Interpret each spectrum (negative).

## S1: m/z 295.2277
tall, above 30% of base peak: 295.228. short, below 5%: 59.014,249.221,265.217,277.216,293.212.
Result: Composition C18H31O3-; not identified further. Collision energy 27.5.

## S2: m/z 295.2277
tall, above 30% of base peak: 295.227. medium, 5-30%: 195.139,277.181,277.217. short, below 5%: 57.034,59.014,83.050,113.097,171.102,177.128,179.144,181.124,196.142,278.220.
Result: Composition C18H31O3-; not identified further. Collision energy 27.5.

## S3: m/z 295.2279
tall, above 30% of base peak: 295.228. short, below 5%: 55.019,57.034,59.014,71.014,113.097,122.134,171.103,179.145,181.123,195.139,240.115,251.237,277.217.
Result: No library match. Formula: undetermined. Low-mass fragments fit 113.097 C7H13O-, 71.014 C3H3O2-, 59.014 C2H3O2-, 57.034 C3H5O-, 55.019 C3H3O-. Collision energy 27.5.

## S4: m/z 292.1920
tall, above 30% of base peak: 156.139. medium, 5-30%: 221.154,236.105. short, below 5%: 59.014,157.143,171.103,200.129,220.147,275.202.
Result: Likely Nonivamide, CCCCCCCCC(=O)NCc1ccc(O)c(OC)c1 (C17H27NO3, [M-H]-). Likely class: Phenols. Collision energy 27.5.
Annotated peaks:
221.154 = C14H21O2- loss of C3H5NO
200.129 = C10H18NO3- loss of C7H8
156.139 = C9H18NO- (*NC(=O)CCCCCCCC)
Structure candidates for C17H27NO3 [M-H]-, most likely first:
Nonivamide, CCCCCCCCC(=O)NCc1ccc(O)c(OC)c1: 74%
Nordihydrocapsaicin, COc1cc(CNC(=O)CCCCCC(C)C)ccc1O: 16%
other: 10%

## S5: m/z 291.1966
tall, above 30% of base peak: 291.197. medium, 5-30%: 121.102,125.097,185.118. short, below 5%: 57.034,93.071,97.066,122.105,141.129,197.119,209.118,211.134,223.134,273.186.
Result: Probably FA 18:4;O, C18H28O3, as [M-H]-. Collision energy 27.5.
Annotated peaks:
291.197 = C18H27O3- (precursor)
273.186 = C18H25O2- loss of H2O
223.134 = C13H19O3- loss of C5H8
211.134 = C12H19O3- loss of C6H8
197.119 = C11H17O3- loss of C7H10
185.118 = C10H17O3-
141.129 = C9H17O-
125.097 = C8H13O-
121.102 = C9H13-
97.066 = C6H9O-
93.071 = C7H9-
57.034 = C3H5O-

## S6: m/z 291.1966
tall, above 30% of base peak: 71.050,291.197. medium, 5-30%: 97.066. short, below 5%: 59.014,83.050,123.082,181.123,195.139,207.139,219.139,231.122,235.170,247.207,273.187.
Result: Probably FA 18:4;O, C18H28O3, as [M-H]-. Collision energy 27.5.
Annotated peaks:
291.197 = C18H27O3- (precursor)
273.187 = C18H25O2- loss of H2O
247.207 = C17H27O- loss of CO2
235.170 = C15H23O2- loss of C3H4O
219.139 = C14H19O2- loss of C4H8O
207.139 = C13H19O2- loss of C5H8O
181.123 = C11H17O2-
97.066 = C6H9O-
71.050 = C4H7O-
59.014 = C2H3O2-

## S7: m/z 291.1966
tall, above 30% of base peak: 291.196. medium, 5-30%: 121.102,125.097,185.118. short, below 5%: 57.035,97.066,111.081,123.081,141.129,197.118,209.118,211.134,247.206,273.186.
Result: Probably FA 18:4;O, C18H28O3, as [M-H]-. Collision energy 27.5.
Annotated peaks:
291.196 = C18H27O3- (precursor)
211.134 = C12H19O3- loss of C6H8
197.118 = C11H17O3- loss of C7H10
185.118 = C10H17O3-
141.129 = C9H17O-
125.097 = C8H13O-
123.081 = C8H11O-
121.102 = C9H13-
111.081 = C7H11O-
97.066 = C6H9O-
57.035 = C3H5O-

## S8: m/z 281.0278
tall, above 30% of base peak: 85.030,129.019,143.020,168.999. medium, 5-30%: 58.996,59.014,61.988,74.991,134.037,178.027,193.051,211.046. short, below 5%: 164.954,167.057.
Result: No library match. Formula: undetermined. Low-mass fragments fit 85.030 C4H5O2-, 59.014 C2H3O2-. Collision energy 27.5.

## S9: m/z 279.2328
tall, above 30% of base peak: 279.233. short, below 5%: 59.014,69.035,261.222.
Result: A weak lead: FA 18:2, C18H32O2, [M-H]-. Collision energy 27.5.
Annotated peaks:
279.233 = C18H31O2- (precursor)
69.035 = C4H5O-
59.014 = C2H3O2-

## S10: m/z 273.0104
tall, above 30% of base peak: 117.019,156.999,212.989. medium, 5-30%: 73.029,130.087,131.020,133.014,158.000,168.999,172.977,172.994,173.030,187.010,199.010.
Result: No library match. Formula: undetermined. Losses from the precursor: C2H4O2 to 212.989, C2H2O3 to 199.010, C3H2O3 to 187.010. Collision energy 27.5.

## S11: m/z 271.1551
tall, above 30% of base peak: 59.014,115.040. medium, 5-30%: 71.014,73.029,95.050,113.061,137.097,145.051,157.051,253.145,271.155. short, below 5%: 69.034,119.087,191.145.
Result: A weak lead: FA 14:2;O3, C14H24O5, [M-H]-. Collision energy 27.5.
Annotated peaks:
271.155 = C14H23O5- (precursor)
253.145 = C14H21O4- loss of H2O
191.145 = C13H19O- loss of CH4O4
157.051 = C7H9O4-
145.051 = C6H9O4-
137.097 = C9H13O-
119.087 = C9H11-
115.040 = C5H7O3-
113.061 = C6H9O2-
95.050 = C6H7O-
73.029 = C3H5O2-
71.014 = C3H3O2-
59.014 = C2H3O2-

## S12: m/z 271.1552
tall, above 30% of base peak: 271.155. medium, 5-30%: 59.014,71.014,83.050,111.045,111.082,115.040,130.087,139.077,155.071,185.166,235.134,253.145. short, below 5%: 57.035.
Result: A weak lead: FA 14:2;O3, C14H24O5, [M-H]-. Collision energy 27.5.
Annotated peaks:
271.155 = C14H23O5- (precursor)
253.145 = C14H21O4- loss of H2O
235.134 = C14H19O3- loss of 2 H2O
155.071 = C8H11O3-
139.077 = C8H11O2-
115.040 = C5H7O3-
111.082 = C7H11O-
111.045 = C6H7O2-
83.050 = C5H7O-
71.014 = C3H3O2-
59.014 = C2H3O2-
57.035 = C3H5O-

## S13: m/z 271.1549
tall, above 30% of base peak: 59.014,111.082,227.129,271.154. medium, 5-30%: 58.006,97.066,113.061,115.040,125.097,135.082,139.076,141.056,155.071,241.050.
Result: A weak lead: FA 14:2;O3, C14H24O5, [M-H]-. Collision energy 27.5.
Annotated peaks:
271.154 = C14H23O5- (precursor)
227.129 = C12H19O4- loss of C2H4O
155.071 = C8H11O3-
141.056 = C7H9O3-
139.076 = C8H11O2-
135.082 = C9H11O-
125.097 = C8H13O-
115.040 = C5H7O3-
113.061 = C6H9O2-
111.082 = C7H11O-
97.066 = C6H9O-
59.014 = C2H3O2-

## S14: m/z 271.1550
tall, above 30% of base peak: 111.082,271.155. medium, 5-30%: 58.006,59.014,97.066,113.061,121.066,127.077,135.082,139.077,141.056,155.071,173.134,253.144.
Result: A weak lead: FA 14:2;O3, C14H24O5, [M-H]-. Collision energy 27.5.
Annotated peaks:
271.155 = C14H23O5- (precursor)
253.144 = C14H21O4- loss of H2O
173.134 = C13H17- loss of CH6O5
155.071 = C8H11O3-
141.056 = C7H9O3-
139.077 = C8H11O2-
135.082 = C9H11O-
127.077 = C7H11O2-
121.066 = C8H9O-
113.061 = C6H9O2-
111.082 = C7H11O-
97.066 = C6H9O-
59.014 = C2H3O2-

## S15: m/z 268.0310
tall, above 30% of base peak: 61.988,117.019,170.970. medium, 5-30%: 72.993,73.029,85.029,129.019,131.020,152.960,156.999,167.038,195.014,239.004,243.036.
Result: Ion formula probably C7H10NO10-. Collision energy 27.5.
Annotated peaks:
156.999 = C2H5O8-
129.019 = C5H5O4-
117.019 = C4H5O4-
85.029 = C4H5O2-
73.029 = C3H5O2-
72.993 = C2HO3-

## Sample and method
Species named by the depositors: Lycium chinense
Instrument: Q Exactive
Project: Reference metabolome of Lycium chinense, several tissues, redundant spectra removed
